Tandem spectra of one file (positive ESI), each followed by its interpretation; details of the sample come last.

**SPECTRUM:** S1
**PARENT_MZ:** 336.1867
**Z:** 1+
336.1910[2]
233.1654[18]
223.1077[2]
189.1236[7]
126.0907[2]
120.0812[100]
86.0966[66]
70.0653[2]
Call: Small ions: 120.0812 C8H10N+, 86.0966 C5H12N+. Formula: undetermined. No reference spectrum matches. RT = 2.5 min

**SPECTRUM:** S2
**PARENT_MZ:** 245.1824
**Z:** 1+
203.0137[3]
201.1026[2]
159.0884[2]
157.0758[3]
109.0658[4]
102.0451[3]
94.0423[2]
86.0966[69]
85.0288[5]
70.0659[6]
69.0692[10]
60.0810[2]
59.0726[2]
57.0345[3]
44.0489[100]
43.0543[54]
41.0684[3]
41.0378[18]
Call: Small ions: 44.0489 C2H6N+, 43.0543 C3H7+, 41.0378 C3H5+. Formula: undetermined. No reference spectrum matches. RT = 2.5 min

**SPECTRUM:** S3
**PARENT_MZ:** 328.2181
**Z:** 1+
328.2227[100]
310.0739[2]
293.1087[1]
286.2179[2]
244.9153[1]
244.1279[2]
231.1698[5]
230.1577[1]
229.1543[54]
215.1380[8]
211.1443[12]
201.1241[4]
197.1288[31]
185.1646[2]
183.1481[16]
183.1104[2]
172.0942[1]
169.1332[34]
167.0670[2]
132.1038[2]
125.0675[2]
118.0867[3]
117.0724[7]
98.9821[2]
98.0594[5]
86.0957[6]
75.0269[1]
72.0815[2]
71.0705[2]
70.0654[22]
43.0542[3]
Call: Small ions: 118.0867 C5H12NO2+, 86.0957 C5H12N+, 70.0654 C4H8N+. Formula: undetermined. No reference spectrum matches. RT = 2.5 min

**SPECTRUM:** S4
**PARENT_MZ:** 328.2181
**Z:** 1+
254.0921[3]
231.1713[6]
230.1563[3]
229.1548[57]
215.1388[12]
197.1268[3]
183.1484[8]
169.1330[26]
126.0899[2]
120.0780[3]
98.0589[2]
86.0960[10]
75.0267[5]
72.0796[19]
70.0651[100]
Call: Small ions: 86.0960 C5H12N+, 72.0796 C4H10N+, 70.0651 C4H8N+. Formula: undetermined. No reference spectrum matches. RT = 2.5 min

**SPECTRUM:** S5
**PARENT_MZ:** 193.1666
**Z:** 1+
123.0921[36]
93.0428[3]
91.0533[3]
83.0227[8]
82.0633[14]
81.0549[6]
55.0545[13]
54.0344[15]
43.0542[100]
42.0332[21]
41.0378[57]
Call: Small ions: 55.0545 C4H7+, 43.0542 C3H7+, 42.0332 C2H4N+, 41.0378 C3H5+. Formula: undetermined. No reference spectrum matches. RT = 2.5 min

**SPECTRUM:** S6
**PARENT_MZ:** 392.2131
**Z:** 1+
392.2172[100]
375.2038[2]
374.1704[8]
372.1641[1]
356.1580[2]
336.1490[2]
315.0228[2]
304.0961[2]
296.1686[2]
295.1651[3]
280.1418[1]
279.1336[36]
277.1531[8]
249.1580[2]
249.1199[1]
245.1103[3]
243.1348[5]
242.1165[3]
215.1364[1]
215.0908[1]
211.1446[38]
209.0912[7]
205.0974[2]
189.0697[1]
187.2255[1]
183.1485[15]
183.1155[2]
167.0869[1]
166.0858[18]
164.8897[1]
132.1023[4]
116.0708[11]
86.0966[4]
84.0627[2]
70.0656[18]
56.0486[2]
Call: Small ions: 132.1023 C6H14NO2+, 116.0708 C5H10NO2+, 86.0966 C5H12N+, 70.0656 C4H8N+, 56.0486 C3H6N+. Formula: undetermined. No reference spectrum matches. RT = 2.5 min

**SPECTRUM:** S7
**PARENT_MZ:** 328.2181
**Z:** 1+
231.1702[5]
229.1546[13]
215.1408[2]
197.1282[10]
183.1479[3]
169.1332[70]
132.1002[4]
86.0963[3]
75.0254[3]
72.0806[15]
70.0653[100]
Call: Small ions: 72.0806 C4H10N+, 70.0653 C4H8N+. Formula: undetermined. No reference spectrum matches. RT = 2.5 min

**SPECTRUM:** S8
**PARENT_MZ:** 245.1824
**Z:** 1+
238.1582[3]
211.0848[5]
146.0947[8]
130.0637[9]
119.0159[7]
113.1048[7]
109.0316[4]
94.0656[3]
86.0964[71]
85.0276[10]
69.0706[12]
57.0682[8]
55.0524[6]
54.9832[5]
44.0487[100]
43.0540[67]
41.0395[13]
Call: Small ions: 44.0487 C2H6N+, 43.0540 C3H7+, 41.0395 C3H5+. Formula: undetermined. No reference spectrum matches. RT = 2.5 min

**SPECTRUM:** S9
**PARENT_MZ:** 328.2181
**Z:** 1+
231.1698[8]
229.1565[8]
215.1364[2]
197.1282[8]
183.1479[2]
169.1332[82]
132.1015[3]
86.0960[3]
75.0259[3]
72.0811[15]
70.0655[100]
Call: Small ions: 72.0811 C4H10N+, 70.0655 C4H8N+. Formula: undetermined. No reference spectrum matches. RT = 2.5 min

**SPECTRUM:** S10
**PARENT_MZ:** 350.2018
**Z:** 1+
350.2056[31] (precursor)
263.1354[3]
261.1593[100] (C15H21N2O2+)
237.1234[48]
233.1642[97] (C14H21N2O+)
219.0812[6]
185.0914[2]
175.0312[3]
120.0815[35] (C8H10N+)
86.0966[38] (C5H12N+)
69.0686[6]
Call: Tentative composition C16H29N3NaO4+. This ion alone may not settle the call. Confidence 0.65. RT = 2.5 min

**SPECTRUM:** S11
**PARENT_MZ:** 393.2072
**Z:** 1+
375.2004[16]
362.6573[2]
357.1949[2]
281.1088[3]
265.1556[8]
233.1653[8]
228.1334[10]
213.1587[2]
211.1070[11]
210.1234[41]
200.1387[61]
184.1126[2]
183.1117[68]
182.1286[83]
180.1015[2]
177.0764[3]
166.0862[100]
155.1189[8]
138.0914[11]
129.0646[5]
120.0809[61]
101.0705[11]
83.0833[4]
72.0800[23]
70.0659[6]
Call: Small ions: 138.0914 C8H12NO+, 120.0809 C8H10N+, 101.0705 C4H9N2O+, 72.0800 C4H10N+, 70.0659 C4H8N+. Tentative formulas, best first: C14H29N6O7+ (score 0.10, explains 88%). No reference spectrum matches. RT = 2.6 min

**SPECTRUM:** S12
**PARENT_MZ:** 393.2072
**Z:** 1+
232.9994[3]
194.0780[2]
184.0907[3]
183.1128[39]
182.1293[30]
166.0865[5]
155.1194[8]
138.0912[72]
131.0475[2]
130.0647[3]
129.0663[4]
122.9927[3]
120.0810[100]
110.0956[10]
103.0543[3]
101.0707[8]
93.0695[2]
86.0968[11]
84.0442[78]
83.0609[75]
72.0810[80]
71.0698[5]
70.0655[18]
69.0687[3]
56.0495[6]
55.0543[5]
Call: Small ions: 120.0810 C8H10N+, 110.0956 C7H12N+, 101.0707 C4H9N2O+, 86.0968 C5H12N+, 84.0442 C4H6NO+, 83.0609 C4H7N2+, 72.0810 C4H10N+, 70.0655 C4H8N+, 56.0495 C3H6N+, 55.0543 C4H7+. Formula: undetermined. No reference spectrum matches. RT = 2.6 min

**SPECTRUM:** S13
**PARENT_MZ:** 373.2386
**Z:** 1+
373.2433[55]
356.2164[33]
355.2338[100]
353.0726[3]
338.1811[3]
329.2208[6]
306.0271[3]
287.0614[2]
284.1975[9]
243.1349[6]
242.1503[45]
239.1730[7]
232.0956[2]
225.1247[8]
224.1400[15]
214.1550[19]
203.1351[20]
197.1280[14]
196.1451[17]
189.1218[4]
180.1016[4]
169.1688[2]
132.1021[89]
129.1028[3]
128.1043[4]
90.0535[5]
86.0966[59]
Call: Small ions: 132.1021 C6H14NO2+, 86.0966 C5H12N+. Formula: undetermined. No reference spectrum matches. RT = 2.6 min

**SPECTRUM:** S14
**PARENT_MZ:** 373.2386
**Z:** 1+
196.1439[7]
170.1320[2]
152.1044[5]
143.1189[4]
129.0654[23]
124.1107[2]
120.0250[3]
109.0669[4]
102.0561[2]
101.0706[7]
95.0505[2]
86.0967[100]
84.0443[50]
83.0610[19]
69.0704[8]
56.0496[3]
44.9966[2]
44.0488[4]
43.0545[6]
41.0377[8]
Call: Small ions: 129.0654 C5H9N2O2+, 101.0706 C4H9N2O+, 86.0967 C5H12N+, 84.0443 C4H6NO+, 83.0610 C4H7N2+, 69.0704 C5H9+, 43.0545 C3H7+, 41.0377 C3H5+. Formula: undetermined. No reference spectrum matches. RT = 2.6 min

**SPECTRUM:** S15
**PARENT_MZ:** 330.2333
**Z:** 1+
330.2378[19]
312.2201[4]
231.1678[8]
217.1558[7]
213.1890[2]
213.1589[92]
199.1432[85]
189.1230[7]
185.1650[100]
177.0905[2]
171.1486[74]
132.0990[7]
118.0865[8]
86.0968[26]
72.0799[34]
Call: Small ions: 118.0865 C5H12NO2+, 86.0968 C5H12N+, 72.0799 C4H10N+. Formula: undetermined. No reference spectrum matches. RT = 2.6 min

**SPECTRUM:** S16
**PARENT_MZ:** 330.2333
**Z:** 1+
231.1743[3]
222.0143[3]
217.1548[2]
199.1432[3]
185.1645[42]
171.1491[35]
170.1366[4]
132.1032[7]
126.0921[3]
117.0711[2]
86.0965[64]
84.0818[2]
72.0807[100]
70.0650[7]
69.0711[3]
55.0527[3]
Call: Small ions: 86.0965 C5H12N+, 72.0807 C4H10N+, 70.0650 C4H8N+. Formula: undetermined. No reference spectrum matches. RT = 2.6 min

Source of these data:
Organism or sample type: Penicillium atrosanguineum
Mass spectrometer: 6545 Q-TOF LC/MS
Preparation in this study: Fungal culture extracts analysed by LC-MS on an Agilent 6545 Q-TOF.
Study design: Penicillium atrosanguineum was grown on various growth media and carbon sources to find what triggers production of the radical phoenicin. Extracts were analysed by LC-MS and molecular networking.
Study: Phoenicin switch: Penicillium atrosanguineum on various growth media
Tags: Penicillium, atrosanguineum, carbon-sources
